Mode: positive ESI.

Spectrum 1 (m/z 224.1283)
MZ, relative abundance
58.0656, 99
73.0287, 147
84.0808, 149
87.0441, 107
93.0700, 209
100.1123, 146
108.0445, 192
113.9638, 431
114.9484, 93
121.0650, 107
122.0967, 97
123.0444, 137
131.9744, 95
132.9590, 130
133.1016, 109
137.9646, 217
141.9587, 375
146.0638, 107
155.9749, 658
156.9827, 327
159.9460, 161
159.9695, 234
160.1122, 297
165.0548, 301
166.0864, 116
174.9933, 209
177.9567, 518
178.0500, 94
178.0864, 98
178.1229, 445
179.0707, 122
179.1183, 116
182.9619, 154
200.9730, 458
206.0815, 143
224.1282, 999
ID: Tentative composition C12H18NO3+. Much of the strong signal is not assigned to this ion. Eluted at 0.8 min.

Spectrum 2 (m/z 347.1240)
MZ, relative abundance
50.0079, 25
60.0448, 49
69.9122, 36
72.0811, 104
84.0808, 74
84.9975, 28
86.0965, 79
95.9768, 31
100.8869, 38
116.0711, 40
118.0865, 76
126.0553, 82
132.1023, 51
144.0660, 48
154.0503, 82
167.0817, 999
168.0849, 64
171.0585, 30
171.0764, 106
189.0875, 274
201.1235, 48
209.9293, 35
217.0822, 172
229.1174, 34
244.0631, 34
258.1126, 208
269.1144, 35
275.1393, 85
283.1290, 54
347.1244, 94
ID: Likely formula C17H18N2O6 ([M+H]+, ion C17H19N2O6+). (p = 0.73). Eluted at 0.9 min.
Peak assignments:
m/z 60.0448 C2H6NO+
m/z 72.0811 C4H10N+
m/z 84.0808 C5H10N+
m/z 86.0965 C5H12N+
m/z 116.0711 C5H10NO2+
m/z 118.0865 C5H12NO2+
m/z 126.0553 C6H8NO2+
m/z 144.0660 C6H10NO3+
m/z 154.0503 C7H8NO3+ (loss of C10H11NO3)
m/z 167.0817 C8H11N2O2+ (loss of C9H8O4)
m/z 171.0764 C7H11N2O3+ (loss of C10H8O3)
m/z 189.0875 C7H13N2O4+ (loss of C10H6O2)
m/z 217.0822 C8H13N2O5+ (loss of C9H6O)
m/z 258.1126 C15H16NO3+ (loss of C2H3NO3)
m/z 275.1393 C15H19N2O3+ (loss of C2O3)
m/z 347.1244 C17H19N2O6+ precursor

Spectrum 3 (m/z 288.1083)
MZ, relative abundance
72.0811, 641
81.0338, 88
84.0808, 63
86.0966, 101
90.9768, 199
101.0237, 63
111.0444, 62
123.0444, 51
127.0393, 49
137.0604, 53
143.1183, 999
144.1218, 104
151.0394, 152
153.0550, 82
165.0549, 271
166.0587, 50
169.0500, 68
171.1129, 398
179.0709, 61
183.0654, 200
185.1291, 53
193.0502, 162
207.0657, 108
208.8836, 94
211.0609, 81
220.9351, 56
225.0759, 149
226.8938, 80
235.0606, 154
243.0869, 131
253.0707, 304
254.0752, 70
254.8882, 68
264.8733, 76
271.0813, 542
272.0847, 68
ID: Composition C12H18NO7+; not identified further. (p = 0.99). Eluted at 0.9 min.
Peak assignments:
m/z 81.0338 C5H5O+
m/z 101.0237 C4H5O3+ (loss of C8H13NO4)
m/z 111.0444 C6H7O2+ (loss of C6H11NO5)
m/z 123.0444 C7H7O2+ (loss of C5H11NO5)
m/z 127.0393 C6H7O3+ (loss of C6H11NO4)
m/z 137.0604 C8H9O2+ (loss of C4H9NO5)
m/z 151.0394 C8H7O3+ (loss of C4H11NO4)
m/z 153.0550 C8H9O3+ (loss of C4H9NO4)
m/z 165.0549 C9H9O3+ (loss of C3H9NO4)
m/z 169.0500 C8H9O4+ (loss of C4H9NO3)
m/z 179.0709 C10H11O3+ (loss of C2H7NO4)
m/z 183.0654 C9H11O4+ (loss of C3H7NO3)
m/z 193.0502 C10H9O4+ (loss of C2H9NO3)
m/z 207.0657 C11H11O4+ (loss of CH7NO3)
m/z 211.0609 C10H11O5+ (loss of C2H7NO2)
m/z 225.0759 C11H13O5+ (loss of CH5NO2)
m/z 235.0606 C12H11O5+ (loss of 2 H2O + NH3)
m/z 243.0869 C11H15O6+ (loss of CH3NO)
m/z 253.0707 C12H13O6+ (loss of H2O + NH3)
m/z 271.0813 C12H15O7+ (loss of NH3)

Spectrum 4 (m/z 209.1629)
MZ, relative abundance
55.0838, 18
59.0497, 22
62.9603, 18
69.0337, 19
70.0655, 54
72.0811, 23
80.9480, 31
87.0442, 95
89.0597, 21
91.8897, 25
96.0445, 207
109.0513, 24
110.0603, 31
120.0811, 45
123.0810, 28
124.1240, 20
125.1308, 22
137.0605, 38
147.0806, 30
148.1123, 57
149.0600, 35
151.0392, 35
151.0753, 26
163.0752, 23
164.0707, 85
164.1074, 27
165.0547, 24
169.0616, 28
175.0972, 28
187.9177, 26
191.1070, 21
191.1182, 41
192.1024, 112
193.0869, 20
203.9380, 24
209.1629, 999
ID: Composition C10H22N2NaO+; not identified further. Another ion of the same compound would help confirm this. Eluted at 0.9 min.

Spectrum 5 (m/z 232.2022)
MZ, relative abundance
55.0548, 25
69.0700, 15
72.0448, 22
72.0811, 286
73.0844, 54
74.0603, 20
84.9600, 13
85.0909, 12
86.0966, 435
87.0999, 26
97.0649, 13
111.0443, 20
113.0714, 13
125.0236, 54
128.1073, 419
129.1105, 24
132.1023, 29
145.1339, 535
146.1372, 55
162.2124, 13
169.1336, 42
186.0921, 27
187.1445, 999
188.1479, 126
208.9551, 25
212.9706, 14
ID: Likely formula C11H22N2O2 ([M+NH4]+, ion C11H26N3O2+). Likely class: Carboxylic acids and derivatives. (p = 0.88). Eluted at 0.8 min.
Peak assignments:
m/z 72.0811 C4H10N+ (loss of C7H16N2O2)
m/z 86.0966 C5H12N+ (loss of C6H14N2O2)
m/z 128.1073 C7H14NO+ (loss of C4H12N2O)
m/z 145.1339 C7H17N2O+ (loss of C4H9NO)
m/z 169.1336 C9H17N2O+ (loss of C2H9NO)
m/z 187.1445 C9H19N2O2+ (loss of C2H7N)

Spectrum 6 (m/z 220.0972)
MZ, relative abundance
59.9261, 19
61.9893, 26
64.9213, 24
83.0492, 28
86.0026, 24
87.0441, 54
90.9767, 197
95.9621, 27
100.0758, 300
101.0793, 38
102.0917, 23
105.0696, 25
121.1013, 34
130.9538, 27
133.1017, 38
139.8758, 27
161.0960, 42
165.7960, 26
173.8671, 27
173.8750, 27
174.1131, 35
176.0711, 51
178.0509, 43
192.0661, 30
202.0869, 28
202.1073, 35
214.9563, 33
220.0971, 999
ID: Tentative composition C12H14NO3+. (p = 0.80). Eluted at 0.9 min.
Peak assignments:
m/z 83.0492 C5H7O+ (loss of C7H7NO2)
m/z 87.0441 C4H7O2+ (loss of C8H7NO)
m/z 100.0758 C5H10NO+ (loss of C7H4O2)
m/z 105.0696 C8H9+ (loss of C4H5NO3)
m/z 121.1013 C9H13+ (loss of C3HNO3)
m/z 133.1017 C10H13+ (loss of C2HNO3)
m/z 161.0960 C11H13O+ (loss of CHNO2)
m/z 176.0711 C10H10NO2+ (loss of C2H4O)
m/z 178.0509 C9H8NO3+ (loss of C3H6)
m/z 192.0661 C10H10NO3+ (loss of C2H4)
m/z 202.0869 C12H12NO2+ (loss of H2O)
m/z 220.0971 C12H14NO3+ precursor

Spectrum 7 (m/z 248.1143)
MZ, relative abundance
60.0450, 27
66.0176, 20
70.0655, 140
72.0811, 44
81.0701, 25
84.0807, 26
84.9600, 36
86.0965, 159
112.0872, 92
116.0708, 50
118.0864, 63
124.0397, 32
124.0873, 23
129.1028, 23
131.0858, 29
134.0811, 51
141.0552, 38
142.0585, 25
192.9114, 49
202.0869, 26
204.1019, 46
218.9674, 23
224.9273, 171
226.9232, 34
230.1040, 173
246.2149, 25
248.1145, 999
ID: Tentative composition C11H14N5O2+. A better scan would help confirm this. (p = 0.69). Eluted at 0.8 min.
Peak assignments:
m/z 60.0450 C2H6NO+ (loss of C9H8N4O)
m/z 70.0655 C4H8N+ (loss of C7H6N4O2)
m/z 72.0811 C4H10N+ (loss of C7H4N4O2)
m/z 81.0701 C6H9+ (loss of C5H5N5O2)
m/z 84.0807 C5H10N+ (loss of C6H4N4O2)
m/z 112.0872 C5H10N3+ (loss of C6H4N2O2)
m/z 116.0708 C5H10NO2+ (loss of C6H4N4)
m/z 124.0397 C6H6NO2+ (loss of C5H8N4)
m/z 124.0873 C6H10N3+ (loss of C5H4N2O2)
m/z 204.1019 C10H12N4O+•
m/z 230.1040 C11H12N5O+ (loss of H2O)
m/z 248.1145 C11H14N5O2+ precursor

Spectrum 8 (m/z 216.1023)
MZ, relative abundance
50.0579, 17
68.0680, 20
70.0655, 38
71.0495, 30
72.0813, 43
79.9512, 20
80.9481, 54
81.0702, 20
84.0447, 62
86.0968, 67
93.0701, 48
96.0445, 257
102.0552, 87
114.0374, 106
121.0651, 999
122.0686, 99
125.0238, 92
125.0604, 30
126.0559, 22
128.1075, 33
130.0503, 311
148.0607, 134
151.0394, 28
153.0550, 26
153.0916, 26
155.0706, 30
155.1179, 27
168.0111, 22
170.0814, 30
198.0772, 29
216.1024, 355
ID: Tentative composition C13H14NO2+. (p = 0.62). Eluted at 0.7 min.
Peak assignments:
m/z 84.0447 C4H6NO+ (loss of C9H8O)
m/z 93.0701 C7H9+ (loss of C6H5NO2)
m/z 96.0445 C5H6NO+ (loss of C8H8O)
m/z 102.0552 C4H8NO2+ (loss of C9H6)
m/z 121.0651 C8H9O+ (loss of C5H5NO)
m/z 216.1024 C13H14NO2+ precursor

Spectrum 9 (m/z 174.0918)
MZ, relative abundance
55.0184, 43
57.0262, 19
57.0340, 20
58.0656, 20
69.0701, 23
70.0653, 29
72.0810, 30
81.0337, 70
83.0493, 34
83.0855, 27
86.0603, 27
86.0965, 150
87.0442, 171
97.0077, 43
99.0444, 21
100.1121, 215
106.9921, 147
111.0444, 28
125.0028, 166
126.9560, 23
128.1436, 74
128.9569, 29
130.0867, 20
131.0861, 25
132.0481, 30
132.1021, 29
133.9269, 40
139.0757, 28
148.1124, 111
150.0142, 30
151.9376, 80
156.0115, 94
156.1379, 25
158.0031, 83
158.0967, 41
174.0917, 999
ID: Precursor loses HNCO to 131.0861. Low-mass fragments fit 158.0967 C11H12N+, 131.0861 C10H11+, 100.1121 C6H14N+, 81.0337 C5H5O+, 55.0184 C3H3O+. No formula scored well. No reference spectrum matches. Eluted at 0.8 min.

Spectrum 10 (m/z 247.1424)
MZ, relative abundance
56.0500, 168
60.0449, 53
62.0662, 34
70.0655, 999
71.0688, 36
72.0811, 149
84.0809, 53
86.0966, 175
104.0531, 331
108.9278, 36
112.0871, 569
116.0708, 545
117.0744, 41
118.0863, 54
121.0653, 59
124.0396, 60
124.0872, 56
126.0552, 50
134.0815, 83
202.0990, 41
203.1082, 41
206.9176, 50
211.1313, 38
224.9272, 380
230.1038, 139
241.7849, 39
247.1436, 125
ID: Low-mass fragments fit 124.0872 C6H10N3+, 124.0396 C6H6NO2+, 121.0653 C8H9O+, 118.0863 C5H12NO2+, 116.0708 C5H10NO2+, 112.0871 C5H10N3+, 86.0966 C5H12N+, 84.0809 C5H10N+, 72.0811 C4H10N+, 70.0655 C4H8N+, 60.0449 C2H6NO+, 56.0500 C3H6N+. Commonly read as 86.0966 (leucine or isoleucine immonium), 70.0655 (proline immonium), though other structures fit. No formula scored well. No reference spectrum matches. Eluted at 0.8 min.

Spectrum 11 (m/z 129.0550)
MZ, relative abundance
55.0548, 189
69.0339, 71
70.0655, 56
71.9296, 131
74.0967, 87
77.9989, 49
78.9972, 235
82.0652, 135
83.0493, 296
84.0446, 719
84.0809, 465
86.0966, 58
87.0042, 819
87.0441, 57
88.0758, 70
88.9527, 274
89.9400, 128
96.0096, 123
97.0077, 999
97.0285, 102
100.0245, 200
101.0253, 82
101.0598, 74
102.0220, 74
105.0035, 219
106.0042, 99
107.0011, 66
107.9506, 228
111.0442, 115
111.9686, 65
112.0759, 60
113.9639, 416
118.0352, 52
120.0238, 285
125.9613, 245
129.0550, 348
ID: Precursor loses H2O to 111.0442, CH4O to 97.0285, CH2O2 to 83.0493, C2H2O3 to 55.0548. Low-mass fragments fit 111.0442 C6H7O2+, 101.0598 C5H9O2+, 97.0285 C5H5O2+, 87.0441 C4H7O2+, 84.0446 C4H6NO+, 83.0493 C5H7O+, 69.0339 C4H5O+, 55.0548 C4H7+. Commonly read as 84.0446 (glutamate or glutamine fragment), though other structures fit. No formula scored well. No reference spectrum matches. Eluted at 0.8 min.

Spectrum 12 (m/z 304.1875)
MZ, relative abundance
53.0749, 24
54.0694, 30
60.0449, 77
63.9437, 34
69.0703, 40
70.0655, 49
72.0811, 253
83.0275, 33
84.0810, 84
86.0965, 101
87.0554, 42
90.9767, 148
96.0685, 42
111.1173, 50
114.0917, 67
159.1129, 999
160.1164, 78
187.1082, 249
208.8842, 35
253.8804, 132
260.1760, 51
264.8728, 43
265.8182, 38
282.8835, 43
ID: [M+H]+ of C13H25N3O5; a weak lead is Ser-Val-Val, CC(C)C(NC(=O)C(NC(=O)C(N)CO)C(C)C)C(=O)O or something close to it. (p = 0.63). Eluted at 0.8 min.
Ranked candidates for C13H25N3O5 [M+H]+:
0.63 Ser-Val-Val, CC(C)C(NC(=O)C(NC(=O)C(N)CO)C(C)C)C(=O)O
0.37 other
Peak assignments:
m/z 60.0449 C2H6NO+
m/z 69.0703 C5H9+
m/z 70.0655 C4H8N+
m/z 72.0811 C4H10N+
m/z 84.0810 C5H10N+
m/z 86.0965 C5H12N+
m/z 87.0554 C3H7N2O+
m/z 111.1173 C8H15+ (loss of C5H11N3O5)
m/z 114.0917 C6H12NO+ (loss of C7H14N2O4)
m/z 159.1129 C7H15N2O2+ (loss of C6H11NO3)
m/z 187.1082 C8H15N2O3+ (loss of C5H11NO2)

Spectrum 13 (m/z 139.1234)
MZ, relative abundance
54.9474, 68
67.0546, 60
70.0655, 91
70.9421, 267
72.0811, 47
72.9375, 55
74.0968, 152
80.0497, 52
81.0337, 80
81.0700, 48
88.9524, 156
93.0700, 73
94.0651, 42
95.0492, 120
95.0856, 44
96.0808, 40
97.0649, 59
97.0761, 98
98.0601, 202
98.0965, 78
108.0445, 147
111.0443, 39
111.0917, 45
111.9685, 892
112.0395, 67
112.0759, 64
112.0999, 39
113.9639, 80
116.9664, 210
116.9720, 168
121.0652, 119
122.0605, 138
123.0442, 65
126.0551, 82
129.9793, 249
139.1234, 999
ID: Composition C8H15N2+; not identified further. A better scan would help confirm this. Much of the strong signal is not assigned to this ion. Eluted at 1.0 min.

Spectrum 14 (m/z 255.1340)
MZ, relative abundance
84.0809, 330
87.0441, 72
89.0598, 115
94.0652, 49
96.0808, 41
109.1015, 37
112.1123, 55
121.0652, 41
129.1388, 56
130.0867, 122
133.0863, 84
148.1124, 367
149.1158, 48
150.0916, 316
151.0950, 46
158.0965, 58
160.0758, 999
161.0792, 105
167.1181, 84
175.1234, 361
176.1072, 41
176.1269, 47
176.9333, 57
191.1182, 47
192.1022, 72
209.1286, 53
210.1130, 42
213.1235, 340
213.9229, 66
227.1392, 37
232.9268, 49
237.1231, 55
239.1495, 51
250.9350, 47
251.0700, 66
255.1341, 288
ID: Likely formula C12H18N2O4 ([M+H]+, ion C12H19N2O4+). A better scan would help confirm this. (p = 0.75). Eluted at 0.8 min.
Peak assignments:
m/z 84.0809 C5H10N+ (loss of C7H9NO4)
m/z 87.0441 C4H7O2+ (loss of C8H12N2O2)
m/z 89.0598 C4H9O2+ (loss of C8H10N2O2)
m/z 94.0652 C6H8N+ (loss of C6H11NO4)
m/z 96.0808 C6H10N+ (loss of C6H9NO4)
m/z 112.1123 C7H14N+ (loss of C5H5NO4)
m/z 121.0652 C8H9O+ (loss of C4H10N2O3)
m/z 130.0867 C6H12NO2+ (loss of C6H7NO2)
m/z 133.0863 C6H13O3+ (loss of C6H6N2O)
m/z 148.1124 C10H14N+ (loss of C2H5NO4)
m/z 150.0916 C9H12NO+ (loss of C3H7NO3)
m/z 158.0965 C11H12N+ (loss of CH7NO4)
m/z 160.0758 C10H10NO+ (loss of C2H9NO3)
m/z 167.1181 C9H15N2O+ (loss of C3H4O3)
m/z 175.1234 C11H15N2+ (loss of CH4O4)
m/z 176.1072 C11H14NO+ (loss of CH5NO3)
m/z 191.1182 C11H15N2O+ (loss of CH2O2 + H2O)
m/z 192.1022 C11H14NO2+ (loss of CH5NO2)
m/z 209.1286 C11H17N2O2+ (loss of CH2O2)
m/z 210.1130 C11H16NO3+ (loss of CH3NO)
m/z 213.1235 C10H17N2O3+ (loss of C2H2O)
m/z 237.1231 C12H17N2O3+ (loss of H2O)
m/z 255.1341 C12H19N2O4+ precursor

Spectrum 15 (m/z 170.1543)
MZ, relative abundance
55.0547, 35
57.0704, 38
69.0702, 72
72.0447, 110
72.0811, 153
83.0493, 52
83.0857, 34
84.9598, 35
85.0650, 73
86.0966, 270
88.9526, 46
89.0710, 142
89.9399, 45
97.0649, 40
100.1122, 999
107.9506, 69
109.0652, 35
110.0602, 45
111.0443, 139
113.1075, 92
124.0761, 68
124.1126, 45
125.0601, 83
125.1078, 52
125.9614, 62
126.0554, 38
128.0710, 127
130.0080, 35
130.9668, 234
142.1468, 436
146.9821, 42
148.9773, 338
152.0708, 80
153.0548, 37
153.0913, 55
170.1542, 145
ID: Likely formula C10H19NO ([M+H]+, ion C10H20NO+). (p = 0.78). Eluted at 1.0 min.
Peak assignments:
m/z 69.0702 C5H9+ (loss of C5H11NO)
m/z 72.0447 C3H6NO+ (loss of C7H14)
m/z 72.0811 C4H10N+ (loss of C6H10O)
m/z 83.0493 C5H7O+ (loss of C5H13N)
m/z 85.0650 C5H9O+ (loss of C5H11N)
m/z 86.0966 C5H12N+ (loss of C5H8O)
m/z 100.1122 C6H14N+ (loss of C4H6O)
m/z 124.1126 C8H14N+ (loss of C2H6O)
m/z 170.1542 C10H20NO+ precursor

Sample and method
Source: Homo sapiens
MS platform: Q Exactive
Preparation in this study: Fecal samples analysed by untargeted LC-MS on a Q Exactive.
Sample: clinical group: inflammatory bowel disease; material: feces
Study: IBD Stool Samples Metabolomics
Accession: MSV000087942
